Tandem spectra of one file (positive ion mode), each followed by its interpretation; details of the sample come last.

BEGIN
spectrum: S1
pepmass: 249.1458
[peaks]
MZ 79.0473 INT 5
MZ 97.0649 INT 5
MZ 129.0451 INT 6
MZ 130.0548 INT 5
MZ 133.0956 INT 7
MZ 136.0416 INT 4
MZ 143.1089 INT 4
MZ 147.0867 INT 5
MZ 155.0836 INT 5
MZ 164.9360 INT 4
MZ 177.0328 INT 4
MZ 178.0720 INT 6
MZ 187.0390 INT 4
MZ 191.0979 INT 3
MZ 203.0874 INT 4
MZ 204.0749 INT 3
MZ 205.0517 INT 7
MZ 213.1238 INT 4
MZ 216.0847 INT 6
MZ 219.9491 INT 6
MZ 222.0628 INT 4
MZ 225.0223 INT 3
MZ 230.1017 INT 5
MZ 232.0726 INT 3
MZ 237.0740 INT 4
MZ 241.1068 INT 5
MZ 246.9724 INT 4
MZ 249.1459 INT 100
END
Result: Ion formula probably C13H22NaO3+. This ion alone may not settle the call. RT = 3.0 min

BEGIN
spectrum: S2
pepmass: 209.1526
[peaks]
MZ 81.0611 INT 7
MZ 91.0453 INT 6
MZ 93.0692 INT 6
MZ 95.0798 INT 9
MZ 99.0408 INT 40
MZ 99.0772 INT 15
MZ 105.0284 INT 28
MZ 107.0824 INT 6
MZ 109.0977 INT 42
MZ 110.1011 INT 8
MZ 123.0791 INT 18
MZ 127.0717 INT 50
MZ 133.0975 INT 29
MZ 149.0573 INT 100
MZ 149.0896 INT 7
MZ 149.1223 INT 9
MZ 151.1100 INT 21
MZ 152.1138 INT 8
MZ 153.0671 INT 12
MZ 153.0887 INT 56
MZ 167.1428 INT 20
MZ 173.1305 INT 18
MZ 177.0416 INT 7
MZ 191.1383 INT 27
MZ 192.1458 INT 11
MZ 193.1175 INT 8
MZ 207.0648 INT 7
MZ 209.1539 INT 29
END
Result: Ion formula probably C13H21O2+. This scan alone may not settle the call. Much of the strong signal is not assigned to this ion. RT = 3.1 min

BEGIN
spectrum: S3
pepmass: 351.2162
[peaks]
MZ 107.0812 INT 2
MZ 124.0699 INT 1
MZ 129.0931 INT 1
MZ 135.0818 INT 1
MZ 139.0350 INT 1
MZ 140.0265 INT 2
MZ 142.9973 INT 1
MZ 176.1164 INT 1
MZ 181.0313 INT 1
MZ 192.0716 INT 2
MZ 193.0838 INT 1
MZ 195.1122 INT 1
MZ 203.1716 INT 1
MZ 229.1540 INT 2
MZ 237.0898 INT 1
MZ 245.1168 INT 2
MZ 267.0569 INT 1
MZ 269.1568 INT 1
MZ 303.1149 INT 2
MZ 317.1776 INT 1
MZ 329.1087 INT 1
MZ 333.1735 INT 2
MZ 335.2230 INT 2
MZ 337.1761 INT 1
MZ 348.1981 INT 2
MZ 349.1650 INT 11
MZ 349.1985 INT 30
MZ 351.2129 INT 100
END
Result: Ion formula probably C18H32NaO5+. This scan alone may not settle the call. RT = 3.1 min

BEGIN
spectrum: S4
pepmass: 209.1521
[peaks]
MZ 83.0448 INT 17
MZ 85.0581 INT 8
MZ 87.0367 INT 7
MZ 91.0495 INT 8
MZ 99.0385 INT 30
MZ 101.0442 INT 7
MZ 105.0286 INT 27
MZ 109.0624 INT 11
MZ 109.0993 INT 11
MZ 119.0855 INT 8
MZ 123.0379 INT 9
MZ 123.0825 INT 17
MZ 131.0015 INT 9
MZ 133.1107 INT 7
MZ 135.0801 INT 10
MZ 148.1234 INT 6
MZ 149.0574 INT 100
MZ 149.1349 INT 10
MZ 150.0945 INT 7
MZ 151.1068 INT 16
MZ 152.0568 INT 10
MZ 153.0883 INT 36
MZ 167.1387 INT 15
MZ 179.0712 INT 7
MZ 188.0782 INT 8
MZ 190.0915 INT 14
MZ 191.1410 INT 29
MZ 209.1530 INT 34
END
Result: Ion formula probably C13H21O2+. This scan alone may not settle the call. Much of the strong signal is not assigned to this ion. RT = 3.1 min

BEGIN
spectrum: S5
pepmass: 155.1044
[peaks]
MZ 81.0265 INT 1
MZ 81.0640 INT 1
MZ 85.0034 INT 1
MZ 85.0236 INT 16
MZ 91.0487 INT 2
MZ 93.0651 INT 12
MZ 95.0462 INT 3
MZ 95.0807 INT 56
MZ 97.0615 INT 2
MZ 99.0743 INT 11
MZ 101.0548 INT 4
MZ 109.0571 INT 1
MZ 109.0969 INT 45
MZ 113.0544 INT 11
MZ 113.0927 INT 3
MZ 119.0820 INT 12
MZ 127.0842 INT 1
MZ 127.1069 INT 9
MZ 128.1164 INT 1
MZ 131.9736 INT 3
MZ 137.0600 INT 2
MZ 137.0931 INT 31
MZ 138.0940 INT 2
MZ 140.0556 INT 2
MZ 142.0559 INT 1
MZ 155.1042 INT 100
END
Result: Losses from the precursor: H2O to 137.0931, 2 H2O to 119.0820. RT = 3.1 min

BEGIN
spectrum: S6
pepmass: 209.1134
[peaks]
MZ 97.0552 INT 4
MZ 99.0400 INT 7 = C3H8NaO2+
MZ 105.0290 INT 10 = C5H6NaO+
MZ 109.0989 INT 10
MZ 110.0187 INT 4
MZ 116.9398 INT 6
MZ 119.0847 INT 6 = C9H11+
MZ 123.0749 INT 12
MZ 125.0920 INT 9 = C6H14NaO+
MZ 127.0748 INT 4 = C7H11O2+
MZ 127.1029 INT 6
MZ 133.1002 INT 11 = C10H13+
MZ 147.9755 INT 5
MZ 149.0571 INT 81 = C7H10NaO2+
MZ 151.1044 INT 5
MZ 153.0733 INT 7
MZ 153.0908 INT 15 = C9H13O2+
MZ 154.0918 INT 5
MZ 162.0000 INT 4
MZ 166.0511 INT 4
MZ 167.0670 INT 4 = C7H12NaO3+
MZ 173.1336 INT 5
MZ 177.0531 INT 7
MZ 181.0668 INT 4
MZ 191.1466 INT 6
MZ 192.1445 INT 5
MZ 193.1232 INT 6
MZ 209.1143 INT 100 = C10H18NaO3+ (precursor)
END
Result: Ion formula probably C10H18NaO3+. This scan alone may not settle the call. RT = 3.1 min

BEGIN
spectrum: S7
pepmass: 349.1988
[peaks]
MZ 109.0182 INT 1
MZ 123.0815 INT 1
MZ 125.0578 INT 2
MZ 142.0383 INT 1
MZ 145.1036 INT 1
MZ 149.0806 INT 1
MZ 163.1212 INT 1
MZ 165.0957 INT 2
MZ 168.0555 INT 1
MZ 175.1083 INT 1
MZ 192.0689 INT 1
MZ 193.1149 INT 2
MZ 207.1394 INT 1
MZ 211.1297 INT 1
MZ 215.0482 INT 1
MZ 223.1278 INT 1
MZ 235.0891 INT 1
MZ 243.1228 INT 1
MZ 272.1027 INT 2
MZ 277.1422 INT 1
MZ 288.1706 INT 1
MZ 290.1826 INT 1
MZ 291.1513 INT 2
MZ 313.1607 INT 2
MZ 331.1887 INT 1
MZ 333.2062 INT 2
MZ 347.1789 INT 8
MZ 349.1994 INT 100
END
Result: Ion formula probably C20H29O5+. This scan alone may not settle the call. RT = 3.1 min

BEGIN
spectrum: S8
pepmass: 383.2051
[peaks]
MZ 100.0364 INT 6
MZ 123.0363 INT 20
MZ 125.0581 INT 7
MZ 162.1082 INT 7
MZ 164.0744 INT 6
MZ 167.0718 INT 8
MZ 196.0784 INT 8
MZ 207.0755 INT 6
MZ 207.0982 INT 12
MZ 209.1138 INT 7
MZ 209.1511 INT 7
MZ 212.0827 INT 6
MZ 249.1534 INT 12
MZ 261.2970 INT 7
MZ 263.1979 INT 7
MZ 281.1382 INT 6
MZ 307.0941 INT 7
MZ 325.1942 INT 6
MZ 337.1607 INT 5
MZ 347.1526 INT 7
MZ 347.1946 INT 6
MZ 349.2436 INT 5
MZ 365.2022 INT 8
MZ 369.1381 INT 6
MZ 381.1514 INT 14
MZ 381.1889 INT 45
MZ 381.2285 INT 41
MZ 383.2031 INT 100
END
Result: Losses from the precursor: C2H6O to 337.1607. RT = 3.1 min

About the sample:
Sample origin: Homo sapiens
Acquired on: maXis
Sample: material: skin; clinical group: healthy
Data set: DrugMetabolism
Tags: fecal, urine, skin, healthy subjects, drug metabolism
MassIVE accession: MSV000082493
